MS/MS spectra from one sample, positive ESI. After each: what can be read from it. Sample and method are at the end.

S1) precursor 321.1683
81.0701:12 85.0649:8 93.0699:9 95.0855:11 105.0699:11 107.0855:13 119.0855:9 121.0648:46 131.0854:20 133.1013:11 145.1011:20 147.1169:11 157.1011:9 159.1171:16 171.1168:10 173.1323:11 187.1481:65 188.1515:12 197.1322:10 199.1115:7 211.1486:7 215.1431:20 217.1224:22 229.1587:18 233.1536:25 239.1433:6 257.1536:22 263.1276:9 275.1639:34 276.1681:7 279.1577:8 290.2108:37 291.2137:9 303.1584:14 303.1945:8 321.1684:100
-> Mass differences fit H2O to 303.1584, CH2O2 to 275.1639, CH2O2 + H2O to 257.1536, C6H10O5 to 159.1171. Likely formula C18H24O5 ([M+H]+, ion C18H25O5+). Eluted at 3.4 min.

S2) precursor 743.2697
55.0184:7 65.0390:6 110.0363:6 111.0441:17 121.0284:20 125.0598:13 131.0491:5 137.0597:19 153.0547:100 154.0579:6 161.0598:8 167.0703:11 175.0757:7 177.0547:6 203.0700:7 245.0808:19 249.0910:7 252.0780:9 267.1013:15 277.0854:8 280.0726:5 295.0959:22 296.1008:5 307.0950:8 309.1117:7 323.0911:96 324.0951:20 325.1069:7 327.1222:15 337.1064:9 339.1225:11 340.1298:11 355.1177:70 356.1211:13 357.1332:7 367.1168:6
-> Ion formula probably C41H43O13+. Another ion of the same compound would help confirm this. Eluted at 3.5 min.

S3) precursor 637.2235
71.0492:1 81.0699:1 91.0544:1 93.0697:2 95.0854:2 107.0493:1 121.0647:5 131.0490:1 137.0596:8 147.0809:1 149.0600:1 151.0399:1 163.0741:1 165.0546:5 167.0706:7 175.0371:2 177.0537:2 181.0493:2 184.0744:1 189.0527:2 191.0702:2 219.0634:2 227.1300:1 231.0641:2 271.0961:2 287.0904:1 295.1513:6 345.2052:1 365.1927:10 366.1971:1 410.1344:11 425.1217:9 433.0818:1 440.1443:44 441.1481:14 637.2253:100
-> Tentatively buddlenol C, COc1cc(C(O)C(CO)Oc2c(OC)cc(C3OCC4C(c5cc(OC)c(O)c(OC)c5)OCC34)cc2OC)ccc1O or a related isomer (C32H38O12, [M+Na]+). Eluted at 3.5 min.
Candidates for C32H38O12 [M+Na]+, with the chance of each: buddlenol C, COc1cc(C(O)C(CO)Oc2c(OC)cc(C3OCC4C(c5cc(OC)c(O)c(OC)c5)OCC34)cc2OC)ccc1O, p=16% | COc1cc(C2OCC3C(c4cc(OC)c(OC(CO)C(O)c5cccc(O)c5OC)c(OC)c4)OCC23)cc(OC)c1O, p=7% | COc1cc(C(O)C(OC)Oc2c(OC)cc(C3OCC4C(c5cc(OC)c(O)c(OC)c5)OCC34)cc2OC)ccc1O, p=4% | none of these, p=73%

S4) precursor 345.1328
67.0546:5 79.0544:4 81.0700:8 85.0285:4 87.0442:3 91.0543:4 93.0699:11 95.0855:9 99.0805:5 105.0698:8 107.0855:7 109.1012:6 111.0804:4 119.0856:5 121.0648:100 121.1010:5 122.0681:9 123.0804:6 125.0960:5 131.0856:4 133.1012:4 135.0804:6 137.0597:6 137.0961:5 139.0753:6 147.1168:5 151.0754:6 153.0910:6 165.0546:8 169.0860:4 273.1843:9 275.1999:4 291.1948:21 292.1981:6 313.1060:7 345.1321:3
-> Ion formula probably C19H21O6+. Eluted at 3.5 min.

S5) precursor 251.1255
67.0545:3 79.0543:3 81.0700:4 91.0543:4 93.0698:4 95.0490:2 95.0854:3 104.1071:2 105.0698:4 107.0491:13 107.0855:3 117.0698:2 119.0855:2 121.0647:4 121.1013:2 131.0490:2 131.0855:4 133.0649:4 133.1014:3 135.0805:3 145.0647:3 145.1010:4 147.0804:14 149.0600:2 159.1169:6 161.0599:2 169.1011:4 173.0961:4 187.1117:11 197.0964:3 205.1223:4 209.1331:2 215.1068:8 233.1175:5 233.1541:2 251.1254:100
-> Likely the lipid FA 12:2;O2 (C12H20O4, [M+Na]+). Another ion of the same compound would help confirm this. Eluted at 3.5 min.

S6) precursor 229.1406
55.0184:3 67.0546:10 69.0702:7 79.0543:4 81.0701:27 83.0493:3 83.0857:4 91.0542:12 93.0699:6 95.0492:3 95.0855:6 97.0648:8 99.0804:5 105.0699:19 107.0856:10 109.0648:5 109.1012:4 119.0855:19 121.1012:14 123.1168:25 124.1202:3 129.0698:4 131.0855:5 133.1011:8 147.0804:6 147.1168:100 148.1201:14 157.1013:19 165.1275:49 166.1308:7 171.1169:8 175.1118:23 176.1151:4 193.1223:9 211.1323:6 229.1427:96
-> Ion formula probably C12H21O4+. Eluted at 3.5 min.

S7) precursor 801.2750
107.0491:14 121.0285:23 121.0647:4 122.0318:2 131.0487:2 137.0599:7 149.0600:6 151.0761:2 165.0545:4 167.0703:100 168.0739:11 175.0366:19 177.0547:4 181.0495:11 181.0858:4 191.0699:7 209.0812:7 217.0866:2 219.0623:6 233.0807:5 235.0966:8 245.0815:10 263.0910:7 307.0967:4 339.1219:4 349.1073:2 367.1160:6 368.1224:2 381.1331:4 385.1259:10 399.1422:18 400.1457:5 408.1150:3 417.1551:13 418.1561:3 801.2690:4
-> Ion formula probably C41H46NaO15+. A better scan would help confirm this. Eluted at 3.5 min.
Candidates for C41H46O15 [M+Na]+, with the chance of each: COc1cc(C(O)C(CO)Oc2ccc(C(O)C(CO)Oc3c(OC)cc(C4Oc5c(OC)cc(C=CC=O)cc5C4CO)cc3OC)cc2OC)ccc1O, p=39% | none of these, p=61%

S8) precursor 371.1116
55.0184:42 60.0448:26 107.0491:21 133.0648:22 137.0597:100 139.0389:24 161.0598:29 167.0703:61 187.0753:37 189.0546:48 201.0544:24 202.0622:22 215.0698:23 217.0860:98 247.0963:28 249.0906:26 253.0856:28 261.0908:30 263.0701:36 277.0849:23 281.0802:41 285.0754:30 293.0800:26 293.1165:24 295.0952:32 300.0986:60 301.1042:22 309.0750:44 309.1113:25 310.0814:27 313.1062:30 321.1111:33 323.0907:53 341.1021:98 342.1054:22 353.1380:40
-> Mass differences fit CH2O to 341.1021. Ion formula probably C20H19O7+. Eluted at 3.5 min.

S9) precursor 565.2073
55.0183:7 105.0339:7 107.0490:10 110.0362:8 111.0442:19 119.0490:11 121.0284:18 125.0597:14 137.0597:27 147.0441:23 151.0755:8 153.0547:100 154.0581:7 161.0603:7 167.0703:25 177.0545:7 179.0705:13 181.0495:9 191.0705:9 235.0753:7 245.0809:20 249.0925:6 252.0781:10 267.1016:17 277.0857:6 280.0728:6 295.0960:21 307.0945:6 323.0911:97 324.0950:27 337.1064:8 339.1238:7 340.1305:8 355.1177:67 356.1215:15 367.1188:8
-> Likely formula C31H32O10 ([M+H]+, ion C31H33O10+). Eluted at 3.5 min.

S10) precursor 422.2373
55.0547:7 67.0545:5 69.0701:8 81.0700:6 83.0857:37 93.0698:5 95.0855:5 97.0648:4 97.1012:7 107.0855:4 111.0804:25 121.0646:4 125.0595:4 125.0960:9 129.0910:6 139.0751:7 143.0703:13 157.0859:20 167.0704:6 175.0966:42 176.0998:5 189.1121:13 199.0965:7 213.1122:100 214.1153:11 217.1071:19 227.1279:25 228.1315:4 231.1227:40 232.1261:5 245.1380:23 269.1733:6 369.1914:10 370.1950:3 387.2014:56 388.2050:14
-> Mass differences fit H2O + NH3 to 387.2014. Ion formula probably C19H36NO9+. Eluted at 3.5 min.

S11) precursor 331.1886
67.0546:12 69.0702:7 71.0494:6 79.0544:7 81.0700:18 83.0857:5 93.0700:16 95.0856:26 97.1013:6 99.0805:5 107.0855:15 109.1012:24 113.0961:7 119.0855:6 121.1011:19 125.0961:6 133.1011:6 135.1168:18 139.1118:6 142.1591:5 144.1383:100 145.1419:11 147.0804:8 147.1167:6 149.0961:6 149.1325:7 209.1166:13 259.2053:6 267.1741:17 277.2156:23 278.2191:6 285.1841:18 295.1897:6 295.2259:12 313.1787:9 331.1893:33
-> Mass differences fit CH2O2 to 285.1841, CH2O2 + H2O to 267.1741. Ion formula probably C20H27O4+. A better scan would help confirm this. Eluted at 3.5 min.

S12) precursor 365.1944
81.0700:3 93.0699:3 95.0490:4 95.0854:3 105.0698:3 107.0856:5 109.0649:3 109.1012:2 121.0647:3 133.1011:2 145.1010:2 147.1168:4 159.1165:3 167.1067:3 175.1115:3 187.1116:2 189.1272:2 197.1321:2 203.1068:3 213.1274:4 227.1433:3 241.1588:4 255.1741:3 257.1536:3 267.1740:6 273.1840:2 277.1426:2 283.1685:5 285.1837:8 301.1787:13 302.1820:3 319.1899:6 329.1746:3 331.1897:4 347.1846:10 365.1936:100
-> Mass differences fit H2O to 347.1846, 2 H2O to 329.1746, CH2O2 to 319.1899, CH2O2 + H2O to 301.1787. The ion is C20H29O6+. A better scan would help confirm this. Eluted at 3.5 min.

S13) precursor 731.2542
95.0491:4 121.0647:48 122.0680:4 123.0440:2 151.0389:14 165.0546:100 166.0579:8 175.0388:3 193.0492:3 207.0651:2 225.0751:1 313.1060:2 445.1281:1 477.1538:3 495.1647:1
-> Ion formula probably C36H43O16+. Eluted at 3.5 min.

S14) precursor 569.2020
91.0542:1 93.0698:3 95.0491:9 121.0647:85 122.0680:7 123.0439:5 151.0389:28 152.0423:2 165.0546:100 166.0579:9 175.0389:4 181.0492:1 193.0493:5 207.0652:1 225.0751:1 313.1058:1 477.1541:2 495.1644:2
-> Ion formula probably C30H33O11+. Eluted at 3.5 min.

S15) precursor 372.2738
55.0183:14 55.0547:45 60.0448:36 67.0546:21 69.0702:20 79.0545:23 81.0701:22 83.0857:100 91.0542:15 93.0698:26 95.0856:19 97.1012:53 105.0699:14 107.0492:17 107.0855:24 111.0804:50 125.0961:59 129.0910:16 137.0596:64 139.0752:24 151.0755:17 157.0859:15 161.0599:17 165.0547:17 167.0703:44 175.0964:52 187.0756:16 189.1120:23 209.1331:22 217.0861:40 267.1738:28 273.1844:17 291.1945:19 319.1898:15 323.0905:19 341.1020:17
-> Ion formula probably C20H38NO5+. Eluted at 3.5 min.

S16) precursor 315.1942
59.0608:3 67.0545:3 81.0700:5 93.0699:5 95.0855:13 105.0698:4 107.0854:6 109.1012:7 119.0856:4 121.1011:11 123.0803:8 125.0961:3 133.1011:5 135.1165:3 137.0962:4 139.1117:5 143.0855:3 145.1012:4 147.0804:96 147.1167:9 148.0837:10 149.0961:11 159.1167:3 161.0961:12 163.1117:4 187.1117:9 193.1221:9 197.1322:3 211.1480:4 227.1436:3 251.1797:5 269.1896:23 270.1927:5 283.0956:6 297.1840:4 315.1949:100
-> Mass differences fit CH2O2 to 269.1896. Ion formula probably C18H28NaO3+. Another ion of the same compound would help confirm this. Eluted at 3.6 min.

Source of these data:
Source: Mus musculus
Mass spectrometer: Q Exactive
Study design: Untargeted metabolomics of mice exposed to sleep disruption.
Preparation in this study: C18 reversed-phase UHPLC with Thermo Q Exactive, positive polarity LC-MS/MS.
Treatment: sleep disruption (group not specified)
Strain: C57BL/6N
Method: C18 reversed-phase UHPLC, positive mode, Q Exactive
Data set: ONR MouseStudy
